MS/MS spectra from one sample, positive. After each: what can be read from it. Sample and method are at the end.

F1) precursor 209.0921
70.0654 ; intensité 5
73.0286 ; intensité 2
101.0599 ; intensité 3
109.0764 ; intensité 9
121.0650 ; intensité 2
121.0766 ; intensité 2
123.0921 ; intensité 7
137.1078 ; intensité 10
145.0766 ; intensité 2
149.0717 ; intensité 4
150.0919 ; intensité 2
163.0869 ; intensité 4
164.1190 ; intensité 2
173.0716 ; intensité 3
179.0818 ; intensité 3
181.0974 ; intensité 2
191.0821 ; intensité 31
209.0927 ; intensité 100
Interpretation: Ion C10H13N2O3+, likely [M+H]+ of C10H12N2O3; structure open. Collision energy 30.
Assigned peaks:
- 70.0654 C4H8N+
- 73.0286 C3H5O2+
- 101.0599 C5H9O2+
- 109.0764 C6H9N2+
- 121.0650 C8H9O+ (loss of C2H4N2O2)
- 121.0766 C7H9N2+ (loss of C3H4O3)
- 123.0921 C7H11N2+ (loss of C3H2O3)
- 137.1078 C8H13N2+ (loss of C2O3)
- 145.0766 C9H9N2+ (loss of CH2O2 + H2O)
- 149.0717 C8H9N2O+ (loss of C2H4O2)
- 150.0919 C9H12NO+ (loss of CHNO2)
- 163.0869 C9H11N2O+ (loss of CH2O2)
- 173.0716 C10H9N2O+ (loss of 2 H2O)
- 179.0818 C9H11N2O2+ (loss of CH2O)
- 181.0974 C9H13N2O2+ (loss of CO)
- 191.0821 C10H11N2O2+ (loss of H2O)
- 209.0927 precursor

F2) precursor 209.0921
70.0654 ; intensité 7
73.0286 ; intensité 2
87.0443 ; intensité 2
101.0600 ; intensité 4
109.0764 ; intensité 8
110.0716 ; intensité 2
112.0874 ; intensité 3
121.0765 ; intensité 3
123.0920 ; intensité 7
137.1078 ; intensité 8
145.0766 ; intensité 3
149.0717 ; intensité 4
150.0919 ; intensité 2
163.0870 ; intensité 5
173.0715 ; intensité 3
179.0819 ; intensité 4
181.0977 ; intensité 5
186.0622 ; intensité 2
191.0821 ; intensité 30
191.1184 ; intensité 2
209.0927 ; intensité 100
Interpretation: Ion C10H13N2O3+, likely [M+H]+ of C10H12N2O3; structure open. Collision energy 30.
Assigned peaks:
- 70.0654 C4H8N+
- 73.0286 C3H5O2+
- 87.0443 C4H7O2+
- 101.0600 C5H9O2+
- 109.0764 C6H9N2+
- 121.0765 C7H9N2+ (loss of C3H4O3)
- 123.0920 C7H11N2+ (loss of C3H2O3)
- 137.1078 C8H13N2+ (loss of C2O3)
- 145.0766 C9H9N2+ (loss of CH2O2 + H2O)
- 149.0717 C8H9N2O+ (loss of C2H4O2)
- 150.0919 C9H12NO+ (loss of CHNO2)
- 163.0870 C9H11N2O+ (loss of CH2O2)
- 173.0715 C10H9N2O+ (loss of 2 H2O)
- 179.0819 C9H11N2O2+ (loss of CH2O)
- 181.0977 C9H13N2O2+ (loss of CO)
- 191.0821 C10H11N2O2+ (loss of H2O)
- 209.0927 precursor

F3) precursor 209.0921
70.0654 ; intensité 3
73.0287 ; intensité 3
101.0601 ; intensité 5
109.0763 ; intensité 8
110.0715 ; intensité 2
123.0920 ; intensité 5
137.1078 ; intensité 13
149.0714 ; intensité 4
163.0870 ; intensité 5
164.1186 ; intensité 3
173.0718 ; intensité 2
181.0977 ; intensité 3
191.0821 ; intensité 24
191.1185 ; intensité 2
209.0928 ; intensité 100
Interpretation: Ion C10H13N2O3+, likely [M+H]+ of C10H12N2O3; structure open. Collision energy 30.
Assigned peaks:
- 70.0654 C4H8N+
- 73.0287 C3H5O2+
- 101.0601 C5H9O2+
- 109.0763 C6H9N2+
- 123.0920 C7H11N2+ (loss of C3H2O3)
- 137.1078 C8H13N2+ (loss of C2O3)
- 149.0714 C8H9N2O+ (loss of C2H4O2)
- 163.0870 C9H11N2O+ (loss of CH2O2)
- 173.0718 C10H9N2O+ (loss of 2 H2O)
- 181.0977 C9H13N2O2+ (loss of CO)
- 191.0821 C10H11N2O2+ (loss of H2O)
- 209.0928 precursor

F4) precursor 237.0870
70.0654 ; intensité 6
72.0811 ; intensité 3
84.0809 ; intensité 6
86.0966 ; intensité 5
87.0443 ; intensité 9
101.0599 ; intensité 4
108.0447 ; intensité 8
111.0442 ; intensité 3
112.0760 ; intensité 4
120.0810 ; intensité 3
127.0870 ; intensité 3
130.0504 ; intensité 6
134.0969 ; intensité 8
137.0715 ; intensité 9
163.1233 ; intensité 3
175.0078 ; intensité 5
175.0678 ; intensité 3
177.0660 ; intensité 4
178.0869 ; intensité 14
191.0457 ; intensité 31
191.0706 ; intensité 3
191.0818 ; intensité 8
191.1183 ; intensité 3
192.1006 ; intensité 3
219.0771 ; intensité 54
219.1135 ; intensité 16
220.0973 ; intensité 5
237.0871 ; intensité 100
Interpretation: Tentative composition C11H13N2O4+. A better scan would help confirm this. Collision energy 30.
Assigned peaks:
- 70.0654 C4H8N+
- 84.0809 C5H10N+
- 87.0443 C4H7O2+
- 101.0599 C5H9O2+
- 108.0447 C6H6NO+
- 111.0442 C6H7O2+
- 112.0760 C6H10NO+
- 120.0810 C8H10N+
- 130.0504 C5H8NO3+
- 134.0969 C9H12N+
- 137.0715 C7H9N2O+
- 177.0660 C9H9N2O2+ (loss of C2H4O2)
- 178.0869 C10H12NO2+ (loss of CHNO2)
- 191.0457 C9H7N2O3+ (loss of C2H6O)
- 191.0818 C10H11N2O2+ (loss of CH2O2)
- 219.0771 C11H11N2O3+ (loss of H2O)
- 237.0871 precursor

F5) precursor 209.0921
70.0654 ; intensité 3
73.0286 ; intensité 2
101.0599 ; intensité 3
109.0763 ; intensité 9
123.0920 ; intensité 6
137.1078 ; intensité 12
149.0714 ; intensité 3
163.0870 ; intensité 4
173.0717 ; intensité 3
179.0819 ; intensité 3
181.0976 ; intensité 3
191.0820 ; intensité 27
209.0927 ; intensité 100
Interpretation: Ion C10H13N2O3+, likely [M+H]+ of C10H12N2O3; structure open. Collision energy 30.
Assigned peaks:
- 70.0654 C4H8N+
- 73.0286 C3H5O2+
- 101.0599 C5H9O2+
- 109.0763 C6H9N2+
- 123.0920 C7H11N2+ (loss of C3H2O3)
- 137.1078 C8H13N2+ (loss of C2O3)
- 149.0714 C8H9N2O+ (loss of C2H4O2)
- 163.0870 C9H11N2O+ (loss of CH2O2)
- 173.0717 C10H9N2O+ (loss of 2 H2O)
- 179.0819 C9H11N2O2+ (loss of CH2O)
- 181.0976 C9H13N2O2+ (loss of CO)
- 191.0820 C10H11N2O2+ (loss of H2O)
- 209.0927 precursor

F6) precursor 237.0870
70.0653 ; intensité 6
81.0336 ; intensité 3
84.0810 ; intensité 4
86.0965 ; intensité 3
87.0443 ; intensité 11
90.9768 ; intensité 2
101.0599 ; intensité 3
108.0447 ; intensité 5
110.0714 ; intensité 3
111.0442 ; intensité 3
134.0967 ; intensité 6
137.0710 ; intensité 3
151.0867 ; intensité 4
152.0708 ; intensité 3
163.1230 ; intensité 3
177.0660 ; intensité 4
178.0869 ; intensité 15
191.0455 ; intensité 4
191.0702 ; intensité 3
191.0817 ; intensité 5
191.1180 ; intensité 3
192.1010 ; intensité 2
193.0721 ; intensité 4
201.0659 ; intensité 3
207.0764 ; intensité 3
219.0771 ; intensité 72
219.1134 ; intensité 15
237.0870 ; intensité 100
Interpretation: Tentative composition C11H13N2O4+. A better scan would help confirm this. Collision energy 30.
Assigned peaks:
- 70.0653 C4H8N+
- 81.0336 C5H5O+
- 84.0810 C5H10N+
- 87.0443 C4H7O2+
- 108.0447 C6H6NO+
- 111.0442 C6H7O2+
- 134.0967 C9H12N+
- 151.0867 C8H11N2O+ (loss of C3H2O3)
- 177.0660 C9H9N2O2+ (loss of C2H4O2)
- 178.0869 C10H12NO2+ (loss of CHNO2)
- 191.0455 C9H7N2O3+ (loss of C2H6O)
- 191.0817 C10H11N2O2+ (loss of CH2O2)
- 219.0771 C11H11N2O3+ (loss of H2O)
- 237.0870 precursor

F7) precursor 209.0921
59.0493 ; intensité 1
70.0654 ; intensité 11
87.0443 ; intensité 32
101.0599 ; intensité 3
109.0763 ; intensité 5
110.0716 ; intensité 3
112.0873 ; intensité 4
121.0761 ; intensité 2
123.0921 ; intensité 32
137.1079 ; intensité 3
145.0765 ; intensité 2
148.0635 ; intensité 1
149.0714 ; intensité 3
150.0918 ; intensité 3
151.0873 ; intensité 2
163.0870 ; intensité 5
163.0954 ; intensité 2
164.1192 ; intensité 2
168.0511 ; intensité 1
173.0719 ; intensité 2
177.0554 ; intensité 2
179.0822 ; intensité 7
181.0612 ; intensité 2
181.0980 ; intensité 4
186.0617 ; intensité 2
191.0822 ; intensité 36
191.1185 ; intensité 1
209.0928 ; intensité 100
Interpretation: Ion C10H13N2O3+, likely [M+H]+ of C10H12N2O3; structure open. Collision energy 30.
Assigned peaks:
- 70.0654 C4H8N+
- 87.0443 C4H7O2+
- 101.0599 C5H9O2+
- 109.0763 C6H9N2+
- 121.0761 C7H9N2+ (loss of C3H4O3)
- 123.0921 C7H11N2+ (loss of C3H2O3)
- 137.1079 C8H13N2+ (loss of C2O3)
- 145.0765 C9H9N2+ (loss of CH2O2 + H2O)
- 149.0714 C8H9N2O+ (loss of C2H4O2)
- 150.0918 C9H12NO+ (loss of CHNO2)
- 151.0873 C8H11N2O+ (loss of C2H2O2)
- 163.0870 C9H11N2O+ (loss of CH2O2)
- 173.0719 C10H9N2O+ (loss of 2 H2O)
- 179.0822 C9H11N2O2+ (loss of CH2O)
- 181.0612 C8H9N2O3+ (loss of C2H4)
- 181.0980 C9H13N2O2+ (loss of CO)
- 191.0822 C10H11N2O2+ (loss of H2O)
- 209.0928 precursor

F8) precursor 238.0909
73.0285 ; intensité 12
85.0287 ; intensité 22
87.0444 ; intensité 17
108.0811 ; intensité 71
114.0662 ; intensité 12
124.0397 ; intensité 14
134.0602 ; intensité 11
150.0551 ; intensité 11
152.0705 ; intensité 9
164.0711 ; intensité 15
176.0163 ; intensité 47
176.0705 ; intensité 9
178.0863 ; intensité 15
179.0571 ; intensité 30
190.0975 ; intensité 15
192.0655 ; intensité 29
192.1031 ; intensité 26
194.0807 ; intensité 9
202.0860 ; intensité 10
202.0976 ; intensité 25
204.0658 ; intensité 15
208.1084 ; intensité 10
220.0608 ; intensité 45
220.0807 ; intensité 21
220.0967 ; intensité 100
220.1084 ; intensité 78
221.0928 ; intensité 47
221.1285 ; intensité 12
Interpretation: Tentative composition C11H13N2O4+. What was isolated is the M+1 isotope of that ion. Collision energy 30.

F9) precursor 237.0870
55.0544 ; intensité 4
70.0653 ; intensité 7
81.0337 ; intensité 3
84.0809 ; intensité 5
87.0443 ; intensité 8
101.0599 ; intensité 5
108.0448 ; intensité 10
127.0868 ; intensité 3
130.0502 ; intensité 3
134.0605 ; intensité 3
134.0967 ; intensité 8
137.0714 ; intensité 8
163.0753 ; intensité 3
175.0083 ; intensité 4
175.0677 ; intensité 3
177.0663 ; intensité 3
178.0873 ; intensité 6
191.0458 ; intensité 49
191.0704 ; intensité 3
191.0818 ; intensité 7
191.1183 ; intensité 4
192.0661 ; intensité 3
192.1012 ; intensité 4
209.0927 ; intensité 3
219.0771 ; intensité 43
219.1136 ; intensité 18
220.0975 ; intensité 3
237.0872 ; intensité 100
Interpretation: Tentative composition C11H13N2O4+. A better scan would help confirm this. Collision energy 30.
Assigned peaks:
- 55.0544 C4H7+
- 70.0653 C4H8N+
- 81.0337 C5H5O+
- 84.0809 C5H10N+
- 87.0443 C4H7O2+
- 101.0599 C5H9O2+
- 108.0448 C6H6NO+
- 130.0502 C5H8NO3+
- 134.0605 C8H8NO+
- 134.0967 C9H12N+
- 137.0714 C7H9N2O+
- 163.0753 C10H11O2+ (loss of CH2N2O2)
- 177.0663 C9H9N2O2+ (loss of C2H4O2)
- 178.0873 C10H12NO2+ (loss of CHNO2)
- 191.0458 C9H7N2O3+ (loss of C2H6O)
- 191.0818 C10H11N2O2+ (loss of CH2O2)
- 192.0661 C10H10NO3+ (loss of CH3NO)
- 209.0927 C10H13N2O3+ (loss of CO)
- 219.0771 C11H11N2O3+ (loss of H2O)
- 237.0872 precursor

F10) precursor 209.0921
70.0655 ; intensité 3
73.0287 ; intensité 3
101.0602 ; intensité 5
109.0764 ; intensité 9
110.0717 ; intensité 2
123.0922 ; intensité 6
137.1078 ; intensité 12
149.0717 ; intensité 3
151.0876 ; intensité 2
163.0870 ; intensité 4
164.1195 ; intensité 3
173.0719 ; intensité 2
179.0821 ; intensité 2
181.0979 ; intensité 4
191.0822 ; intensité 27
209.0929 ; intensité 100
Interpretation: Ion C10H13N2O3+, likely [M+H]+ of C10H12N2O3; structure open. Collision energy 30.
Assigned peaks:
- 70.0655 C4H8N+
- 73.0287 C3H5O2+
- 101.0602 C5H9O2+
- 109.0764 C6H9N2+
- 123.0922 C7H11N2+ (loss of C3H2O3)
- 137.1078 C8H13N2+ (loss of C2O3)
- 149.0717 C8H9N2O+ (loss of C2H4O2)
- 151.0876 C8H11N2O+ (loss of C2H2O2)
- 163.0870 C9H11N2O+ (loss of CH2O2)
- 173.0719 C10H9N2O+ (loss of 2 H2O)
- 179.0821 C9H11N2O2+ (loss of CH2O)
- 181.0979 C9H13N2O2+ (loss of CO)
- 191.0822 C10H11N2O2+ (loss of H2O)
- 209.0929 precursor

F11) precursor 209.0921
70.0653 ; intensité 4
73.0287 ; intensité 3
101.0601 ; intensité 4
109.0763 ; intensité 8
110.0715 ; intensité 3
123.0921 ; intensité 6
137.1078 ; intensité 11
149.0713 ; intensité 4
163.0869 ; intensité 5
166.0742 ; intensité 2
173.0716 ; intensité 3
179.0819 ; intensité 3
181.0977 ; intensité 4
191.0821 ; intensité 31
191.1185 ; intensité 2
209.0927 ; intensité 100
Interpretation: Ion C10H13N2O3+, likely [M+H]+ of C10H12N2O3; structure open. Collision energy 30.
Assigned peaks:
- 70.0653 C4H8N+
- 73.0287 C3H5O2+
- 101.0601 C5H9O2+
- 109.0763 C6H9N2+
- 123.0921 C7H11N2+ (loss of C3H2O3)
- 137.1078 C8H13N2+ (loss of C2O3)
- 149.0713 C8H9N2O+ (loss of C2H4O2)
- 163.0869 C9H11N2O+ (loss of CH2O2)
- 173.0716 C10H9N2O+ (loss of 2 H2O)
- 179.0819 C9H11N2O2+ (loss of CH2O)
- 181.0977 C9H13N2O2+ (loss of CO)
- 191.0821 C10H11N2O2+ (loss of H2O)
- 209.0927 precursor

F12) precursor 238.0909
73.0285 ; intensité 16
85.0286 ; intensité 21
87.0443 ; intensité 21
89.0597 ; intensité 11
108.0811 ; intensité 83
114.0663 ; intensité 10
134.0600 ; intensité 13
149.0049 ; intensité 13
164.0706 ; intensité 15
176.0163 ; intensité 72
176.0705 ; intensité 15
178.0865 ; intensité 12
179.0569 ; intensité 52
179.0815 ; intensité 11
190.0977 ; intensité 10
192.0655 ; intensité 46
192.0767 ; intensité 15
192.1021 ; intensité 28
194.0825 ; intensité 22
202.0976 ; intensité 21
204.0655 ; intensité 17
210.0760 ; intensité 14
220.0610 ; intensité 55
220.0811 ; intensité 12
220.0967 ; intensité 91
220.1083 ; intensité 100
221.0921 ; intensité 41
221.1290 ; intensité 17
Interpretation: Tentative composition C11H13N2O4+. What was isolated is the M+1 isotope of that ion. Collision energy 30.

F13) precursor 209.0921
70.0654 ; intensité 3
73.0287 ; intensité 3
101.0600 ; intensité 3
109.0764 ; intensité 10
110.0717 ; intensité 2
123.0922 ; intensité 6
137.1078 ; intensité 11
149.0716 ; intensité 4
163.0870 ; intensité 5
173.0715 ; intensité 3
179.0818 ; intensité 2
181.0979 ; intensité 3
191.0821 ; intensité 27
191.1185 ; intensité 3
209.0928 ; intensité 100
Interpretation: Ion C10H13N2O3+, likely [M+H]+ of C10H12N2O3; structure open. Collision energy 30.
Assigned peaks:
- 70.0654 C4H8N+
- 73.0287 C3H5O2+
- 101.0600 C5H9O2+
- 109.0764 C6H9N2+
- 123.0922 C7H11N2+ (loss of C3H2O3)
- 137.1078 C8H13N2+ (loss of C2O3)
- 149.0716 C8H9N2O+ (loss of C2H4O2)
- 163.0870 C9H11N2O+ (loss of CH2O2)
- 173.0715 C10H9N2O+ (loss of 2 H2O)
- 179.0818 C9H11N2O2+ (loss of CH2O)
- 181.0979 C9H13N2O2+ (loss of CO)
- 191.0821 C10H11N2O2+ (loss of H2O)
- 209.0928 precursor

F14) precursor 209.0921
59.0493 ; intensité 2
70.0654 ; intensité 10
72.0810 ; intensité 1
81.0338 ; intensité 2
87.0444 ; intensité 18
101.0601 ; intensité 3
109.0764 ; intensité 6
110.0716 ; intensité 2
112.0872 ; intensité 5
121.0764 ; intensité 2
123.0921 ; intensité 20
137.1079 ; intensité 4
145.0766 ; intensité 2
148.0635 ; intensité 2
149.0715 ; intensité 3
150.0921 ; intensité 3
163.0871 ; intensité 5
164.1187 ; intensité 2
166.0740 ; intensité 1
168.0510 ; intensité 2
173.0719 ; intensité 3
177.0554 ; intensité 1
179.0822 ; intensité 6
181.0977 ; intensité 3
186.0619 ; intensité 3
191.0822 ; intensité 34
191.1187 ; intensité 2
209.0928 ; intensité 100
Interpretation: Ion C10H13N2O3+, likely [M+H]+ of C10H12N2O3; structure open. Collision energy 30.
Assigned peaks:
- 59.0493 C3H7O+
- 70.0654 C4H8N+
- 72.0810 C4H10N+
- 81.0338 C5H5O+
- 87.0444 C4H7O2+
- 101.0601 C5H9O2+
- 109.0764 C6H9N2+
- 121.0764 C7H9N2+ (loss of C3H4O3)
- 123.0921 C7H11N2+ (loss of C3H2O3)
- 137.1079 C8H13N2+ (loss of C2O3)
- 145.0766 C9H9N2+ (loss of CH2O2 + H2O)
- 149.0715 C8H9N2O+ (loss of C2H4O2)
- 150.0921 C9H12NO+ (loss of CHNO2)
- 163.0871 C9H11N2O+ (loss of CH2O2)
- 173.0719 C10H9N2O+ (loss of 2 H2O)
- 179.0822 C9H11N2O2+ (loss of CH2O)
- 181.0977 C9H13N2O2+ (loss of CO)
- 191.0822 C10H11N2O2+ (loss of H2O)
- 209.0928 precursor

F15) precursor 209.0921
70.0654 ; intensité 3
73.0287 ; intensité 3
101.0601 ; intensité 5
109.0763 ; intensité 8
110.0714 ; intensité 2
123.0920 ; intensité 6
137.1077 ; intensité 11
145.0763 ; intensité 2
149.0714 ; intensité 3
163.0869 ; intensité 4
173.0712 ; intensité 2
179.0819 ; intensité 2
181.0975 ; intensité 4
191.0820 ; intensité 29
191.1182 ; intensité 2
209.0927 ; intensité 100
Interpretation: Ion C10H13N2O3+, likely [M+H]+ of C10H12N2O3; structure open. Collision energy 30.
Assigned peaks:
- 70.0654 C4H8N+
- 73.0287 C3H5O2+
- 101.0601 C5H9O2+
- 109.0763 C6H9N2+
- 123.0920 C7H11N2+ (loss of C3H2O3)
- 137.1077 C8H13N2+ (loss of C2O3)
- 145.0763 C9H9N2+ (loss of CH2O2 + H2O)
- 149.0714 C8H9N2O+ (loss of C2H4O2)
- 163.0869 C9H11N2O+ (loss of CH2O2)
- 173.0712 C10H9N2O+ (loss of 2 H2O)
- 179.0819 C9H11N2O2+ (loss of CH2O)
- 181.0975 C9H13N2O2+ (loss of CO)
- 191.0820 C10H11N2O2+ (loss of H2O)
- 209.0927 precursor

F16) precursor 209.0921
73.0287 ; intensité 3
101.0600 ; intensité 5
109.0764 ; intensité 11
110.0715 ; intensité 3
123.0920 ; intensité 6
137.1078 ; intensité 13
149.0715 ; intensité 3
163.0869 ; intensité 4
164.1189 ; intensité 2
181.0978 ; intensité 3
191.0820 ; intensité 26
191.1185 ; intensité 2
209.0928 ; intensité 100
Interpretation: Ion C10H13N2O3+, likely [M+H]+ of C10H12N2O3; structure open. Collision energy 30.
Assigned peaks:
- 73.0287 C3H5O2+
- 101.0600 C5H9O2+
- 109.0764 C6H9N2+
- 123.0920 C7H11N2+ (loss of C3H2O3)
- 137.1078 C8H13N2+ (loss of C2O3)
- 149.0715 C8H9N2O+ (loss of C2H4O2)
- 163.0869 C9H11N2O+ (loss of CH2O2)
- 181.0978 C9H13N2O2+ (loss of CO)
- 191.0820 C10H11N2O2+ (loss of H2O)
- 209.0928 precursor

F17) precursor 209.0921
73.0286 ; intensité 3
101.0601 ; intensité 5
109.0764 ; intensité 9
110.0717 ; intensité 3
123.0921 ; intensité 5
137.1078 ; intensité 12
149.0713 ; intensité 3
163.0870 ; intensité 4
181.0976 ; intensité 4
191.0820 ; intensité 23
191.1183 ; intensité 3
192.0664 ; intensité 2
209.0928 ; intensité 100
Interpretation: Ion C10H13N2O3+, likely [M+H]+ of C10H12N2O3; structure open. Collision energy 30.
Assigned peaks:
- 73.0286 C3H5O2+
- 101.0601 C5H9O2+
- 109.0764 C6H9N2+
- 123.0921 C7H11N2+ (loss of C3H2O3)
- 137.1078 C8H13N2+ (loss of C2O3)
- 149.0713 C8H9N2O+ (loss of C2H4O2)
- 163.0870 C9H11N2O+ (loss of CH2O2)
- 181.0976 C9H13N2O2+ (loss of CO)
- 191.0820 C10H11N2O2+ (loss of H2O)
- 192.0664 C10H10NO3+ (loss of NH3)
- 209.0928 precursor

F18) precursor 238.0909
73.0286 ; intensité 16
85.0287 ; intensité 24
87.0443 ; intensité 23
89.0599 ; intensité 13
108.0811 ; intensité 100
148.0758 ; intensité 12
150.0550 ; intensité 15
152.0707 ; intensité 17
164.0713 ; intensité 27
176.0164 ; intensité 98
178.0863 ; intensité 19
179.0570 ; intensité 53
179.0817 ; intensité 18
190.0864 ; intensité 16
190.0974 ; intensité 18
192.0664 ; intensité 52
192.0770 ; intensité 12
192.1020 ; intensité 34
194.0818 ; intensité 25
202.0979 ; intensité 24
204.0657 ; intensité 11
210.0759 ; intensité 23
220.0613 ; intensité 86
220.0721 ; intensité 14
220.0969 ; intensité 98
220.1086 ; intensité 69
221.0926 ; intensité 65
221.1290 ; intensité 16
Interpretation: Tentative composition C11H13N2O4+. What was isolated is the M+1 isotope of that ion. Collision energy 30.

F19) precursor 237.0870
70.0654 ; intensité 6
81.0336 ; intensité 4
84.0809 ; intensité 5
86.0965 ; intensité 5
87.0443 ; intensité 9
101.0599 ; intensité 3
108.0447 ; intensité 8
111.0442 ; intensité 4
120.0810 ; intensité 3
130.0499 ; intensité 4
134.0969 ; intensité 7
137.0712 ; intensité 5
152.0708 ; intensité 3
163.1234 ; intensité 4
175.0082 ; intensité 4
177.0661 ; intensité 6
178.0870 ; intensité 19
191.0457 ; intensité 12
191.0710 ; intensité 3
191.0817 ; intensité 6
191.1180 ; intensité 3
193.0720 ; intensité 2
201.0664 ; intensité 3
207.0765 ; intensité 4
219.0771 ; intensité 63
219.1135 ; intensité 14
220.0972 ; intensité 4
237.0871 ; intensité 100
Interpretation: Tentative composition C11H13N2O4+. A better scan would help confirm this. Collision energy 30.
Assigned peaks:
- 70.0654 C4H8N+
- 81.0336 C5H5O+
- 84.0809 C5H10N+
- 87.0443 C4H7O2+
- 101.0599 C5H9O2+
- 108.0447 C6H6NO+
- 111.0442 C6H7O2+
- 120.0810 C8H10N+
- 130.0499 C5H8NO3+
- 134.0969 C9H12N+
- 137.0712 C7H9N2O+
- 152.0708 C8H10NO2+ (loss of C3H3NO2)
- 177.0661 C9H9N2O2+ (loss of C2H4O2)
- 178.0870 C10H12NO2+ (loss of CHNO2)
- 191.0457 C9H7N2O3+ (loss of C2H6O)
- 191.0817 C10H11N2O2+ (loss of CH2O2)
- 201.0664 C11H9N2O2+ (loss of 2 H2O)
- 219.0771 C11H11N2O3+ (loss of H2O)
- 237.0871 precursor

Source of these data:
Mass spectrometer: Thermo Orbitrap Exploris 480
Study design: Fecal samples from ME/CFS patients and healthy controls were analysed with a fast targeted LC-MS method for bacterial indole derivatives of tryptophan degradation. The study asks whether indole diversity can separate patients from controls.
Clinical group: ME/CFS patient
Material: feces
Extract: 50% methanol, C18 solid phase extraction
This injection: condition: MECFS; sample source: Fecal sample
Title: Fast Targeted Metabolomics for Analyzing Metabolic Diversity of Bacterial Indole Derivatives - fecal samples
